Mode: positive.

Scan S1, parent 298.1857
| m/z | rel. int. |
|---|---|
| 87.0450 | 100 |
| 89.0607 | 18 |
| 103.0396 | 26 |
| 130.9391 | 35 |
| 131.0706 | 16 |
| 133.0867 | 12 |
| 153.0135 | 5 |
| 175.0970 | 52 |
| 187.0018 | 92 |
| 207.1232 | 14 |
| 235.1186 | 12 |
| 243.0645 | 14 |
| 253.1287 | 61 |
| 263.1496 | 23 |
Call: Small ions: 133.0867 C6H13O3+, 89.0607 C4H9O2+, 87.0450 C4H7O2+. Commonly read as 89.0607 (polyethylene glycol unit), though other structures fit. Formula: undetermined. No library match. Retention time: 266 s.

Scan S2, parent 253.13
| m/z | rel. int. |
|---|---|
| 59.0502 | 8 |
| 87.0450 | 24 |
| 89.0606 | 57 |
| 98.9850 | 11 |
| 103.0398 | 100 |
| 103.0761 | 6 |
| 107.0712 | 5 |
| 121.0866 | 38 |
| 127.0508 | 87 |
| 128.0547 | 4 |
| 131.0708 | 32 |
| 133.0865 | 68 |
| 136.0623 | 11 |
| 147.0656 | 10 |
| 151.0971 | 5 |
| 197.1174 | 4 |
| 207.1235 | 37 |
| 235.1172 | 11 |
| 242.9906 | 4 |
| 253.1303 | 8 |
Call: Small ions: 133.0865 C6H13O3+, 131.0708 C6H11O3+, 127.0508 C5H7N2O2+, 121.0866 C5H13O3+, 107.0712 C4H11O3+, 103.0761 C5H11O2+, 103.0398 C4H7O3+, 89.0606 C4H9O2+, 87.0450 C4H7O2+. Commonly read as 133.0865 (polyethylene glycol unit), 89.0606 (polyethylene glycol unit), though other structures fit. Formula: undetermined. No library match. Retention time: 269 s.

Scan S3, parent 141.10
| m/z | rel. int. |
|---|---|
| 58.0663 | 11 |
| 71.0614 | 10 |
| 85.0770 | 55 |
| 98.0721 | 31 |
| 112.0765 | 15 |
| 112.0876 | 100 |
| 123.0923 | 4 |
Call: Small ions: 85.0770 C4H9N2+, 71.0614 C3H7N2+. Formula: undetermined. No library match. Retention time: 274 s.

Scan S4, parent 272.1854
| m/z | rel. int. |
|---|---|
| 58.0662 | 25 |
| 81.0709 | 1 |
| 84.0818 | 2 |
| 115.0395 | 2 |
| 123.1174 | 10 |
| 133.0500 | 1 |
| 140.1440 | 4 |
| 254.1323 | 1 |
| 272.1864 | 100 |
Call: Small ions: 140.1440 C9H18N+, 123.1174 C9H15+, 115.0395 C5H7O3+, 84.0818 C5H10N+, 81.0709 C6H9+. Formula: undetermined. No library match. Retention time: 280 s.

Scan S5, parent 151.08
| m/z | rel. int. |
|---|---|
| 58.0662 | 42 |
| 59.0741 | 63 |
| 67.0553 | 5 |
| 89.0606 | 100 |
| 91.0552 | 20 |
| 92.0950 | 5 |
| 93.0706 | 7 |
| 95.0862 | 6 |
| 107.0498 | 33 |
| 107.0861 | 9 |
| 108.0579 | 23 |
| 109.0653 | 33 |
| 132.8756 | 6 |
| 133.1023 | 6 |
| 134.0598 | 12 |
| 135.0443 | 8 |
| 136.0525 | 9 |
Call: Small ions: 89.0606 C4H9O2+. Commonly read as 89.0606 (polyethylene glycol unit), though other structures fit. Formula: undetermined. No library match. Retention time: 283 s.

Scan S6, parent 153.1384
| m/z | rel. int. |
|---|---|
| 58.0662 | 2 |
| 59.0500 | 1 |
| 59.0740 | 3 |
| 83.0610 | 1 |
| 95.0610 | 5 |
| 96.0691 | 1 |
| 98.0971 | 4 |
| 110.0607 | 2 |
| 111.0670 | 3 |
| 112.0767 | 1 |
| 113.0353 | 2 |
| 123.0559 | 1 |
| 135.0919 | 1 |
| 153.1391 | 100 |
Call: Small ions: 98.0971 C6H12N+, 95.0610 C5H7N2+, 83.0610 C4H7N2+, 58.0662 C3H8N+. Formula: undetermined. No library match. Retention time: 296 s.

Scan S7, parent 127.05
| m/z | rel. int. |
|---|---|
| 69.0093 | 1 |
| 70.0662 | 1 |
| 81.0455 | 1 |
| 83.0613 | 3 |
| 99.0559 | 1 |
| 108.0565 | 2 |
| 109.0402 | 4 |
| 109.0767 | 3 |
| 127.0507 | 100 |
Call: Small ions: 109.0402 C5H5N2O+, 99.0559 C4H7N2O+, 83.0613 C4H7N2+, 81.0455 C4H5N2+, 69.0093 C2HN2O+. Formula: undetermined. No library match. Retention time: 307 s.

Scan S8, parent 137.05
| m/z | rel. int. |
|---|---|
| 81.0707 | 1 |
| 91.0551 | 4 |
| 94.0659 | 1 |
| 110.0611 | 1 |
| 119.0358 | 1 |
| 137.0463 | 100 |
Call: Small ions: 91.0551 C7H7+. Commonly read as 91.0551 (benzyl or tropylium), though other structures fit. Formula: undetermined. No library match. Retention time: 321 s.

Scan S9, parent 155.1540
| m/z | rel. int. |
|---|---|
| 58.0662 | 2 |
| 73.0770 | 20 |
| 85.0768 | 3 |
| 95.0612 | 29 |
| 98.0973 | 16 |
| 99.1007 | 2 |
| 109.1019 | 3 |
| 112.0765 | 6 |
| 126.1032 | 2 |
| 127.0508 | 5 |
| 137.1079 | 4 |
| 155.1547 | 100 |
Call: Small ions: 109.1019 C8H13+, 98.0973 C6H12N+, 85.0768 C4H9N2+, 73.0770 C3H9N2+. Formula: undetermined. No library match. Retention time: 326 s.

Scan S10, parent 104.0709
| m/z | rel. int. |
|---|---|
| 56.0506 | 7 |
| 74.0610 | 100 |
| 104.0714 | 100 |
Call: Small ions: 74.0610 C3H8NO+. Formula: undetermined. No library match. Retention time: 327 s.

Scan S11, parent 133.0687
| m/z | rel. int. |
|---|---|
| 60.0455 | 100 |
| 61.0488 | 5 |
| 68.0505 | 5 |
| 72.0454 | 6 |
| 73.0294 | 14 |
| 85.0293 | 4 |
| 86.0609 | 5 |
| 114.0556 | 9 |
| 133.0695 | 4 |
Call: Ion formula C5H10NO3+; adduct and structure open. The selected precursor is its M+1 isotope peak. Retention time: 327 s.

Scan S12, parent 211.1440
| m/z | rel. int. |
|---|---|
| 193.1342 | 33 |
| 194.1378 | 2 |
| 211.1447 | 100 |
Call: Formula: undetermined. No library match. Retention time: 328 s.

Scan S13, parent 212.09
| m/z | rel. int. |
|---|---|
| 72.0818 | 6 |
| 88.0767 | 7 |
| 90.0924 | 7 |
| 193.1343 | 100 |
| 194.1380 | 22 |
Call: Small ions: 90.0924 C4H12NO+, 88.0767 C4H10NO+, 72.0818 C4H10N+. Formula: undetermined. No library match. Retention time: 330 s.

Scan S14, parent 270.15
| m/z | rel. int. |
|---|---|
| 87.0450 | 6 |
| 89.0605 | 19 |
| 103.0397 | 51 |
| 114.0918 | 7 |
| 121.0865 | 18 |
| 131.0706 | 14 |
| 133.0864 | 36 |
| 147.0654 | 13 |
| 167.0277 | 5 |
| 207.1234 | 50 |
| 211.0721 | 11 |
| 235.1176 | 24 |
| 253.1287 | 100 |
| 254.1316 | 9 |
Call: Small ions: 133.0864 C6H13O3+, 121.0865 C5H13O3+, 89.0605 C4H9O2+, 87.0450 C4H7O2+. Commonly read as 133.0864 (polyethylene glycol unit), 89.0605 (polyethylene glycol unit), though other structures fit. Formula: undetermined. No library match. Retention time: 334 s.

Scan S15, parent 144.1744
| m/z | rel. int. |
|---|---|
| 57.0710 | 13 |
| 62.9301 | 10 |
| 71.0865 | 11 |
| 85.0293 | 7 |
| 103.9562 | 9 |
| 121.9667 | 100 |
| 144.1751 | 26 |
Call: Small ions: 71.0865 C5H11+. Formula: undetermined. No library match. Retention time: 337 s.

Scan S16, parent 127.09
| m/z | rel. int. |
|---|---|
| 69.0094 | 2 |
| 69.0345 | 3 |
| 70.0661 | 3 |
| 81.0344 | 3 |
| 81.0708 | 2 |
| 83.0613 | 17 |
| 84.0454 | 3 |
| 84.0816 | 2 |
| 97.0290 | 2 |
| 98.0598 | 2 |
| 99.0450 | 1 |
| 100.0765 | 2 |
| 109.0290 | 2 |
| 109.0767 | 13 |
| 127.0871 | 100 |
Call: Formula: undetermined. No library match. Retention time: 343 s.

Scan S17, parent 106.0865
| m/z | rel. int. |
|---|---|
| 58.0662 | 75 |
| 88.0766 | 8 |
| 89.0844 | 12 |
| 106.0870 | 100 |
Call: Small ions: 88.0766 C4H10NO+. Formula: undetermined. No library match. Retention time: 350 s.

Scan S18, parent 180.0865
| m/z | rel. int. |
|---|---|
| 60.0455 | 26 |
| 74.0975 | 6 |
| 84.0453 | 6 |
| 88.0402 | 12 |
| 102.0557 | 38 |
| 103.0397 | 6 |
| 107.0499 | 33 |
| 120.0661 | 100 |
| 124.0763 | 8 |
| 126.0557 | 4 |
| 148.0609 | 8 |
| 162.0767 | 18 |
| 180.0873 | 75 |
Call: Small ions: 120.0661 C4H10NO3+, 103.0397 C4H7O3+, 102.0557 C4H8NO2+, 88.0402 C3H6NO2+, 74.0975 C4H12N+. Formula: undetermined. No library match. Retention time: 353 s.

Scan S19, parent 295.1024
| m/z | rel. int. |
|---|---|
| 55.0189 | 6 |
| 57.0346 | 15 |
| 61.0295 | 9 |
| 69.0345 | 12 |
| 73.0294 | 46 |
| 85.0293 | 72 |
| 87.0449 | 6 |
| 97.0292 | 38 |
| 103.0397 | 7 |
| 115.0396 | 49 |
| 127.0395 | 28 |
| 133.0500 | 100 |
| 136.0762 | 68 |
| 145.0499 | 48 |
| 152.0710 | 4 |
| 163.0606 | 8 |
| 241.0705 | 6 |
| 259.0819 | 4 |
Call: Small ions: 136.0762 C8H10NO+, 127.0395 C6H7O3+, 115.0396 C5H7O3+, 103.0397 C4H7O3+, 97.0292 C5H5O2+, 87.0449 C4H7O2+, 85.0293 C4H5O2+, 73.0294 C3H5O2+, 69.0345 C4H5O+. Commonly read as 136.0762 (tyrosine immonium), though other structures fit. Formula: undetermined. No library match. Retention time: 355 s.

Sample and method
Species: Avena barbata
Instrument: Q Exactive
Preparation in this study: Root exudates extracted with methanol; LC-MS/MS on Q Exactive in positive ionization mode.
Run details: time: 3 weeks; setting: hydroponic culture; extract: methanol; material: root exudate; method: positive mode, MS/MS, Q Exactive
Title: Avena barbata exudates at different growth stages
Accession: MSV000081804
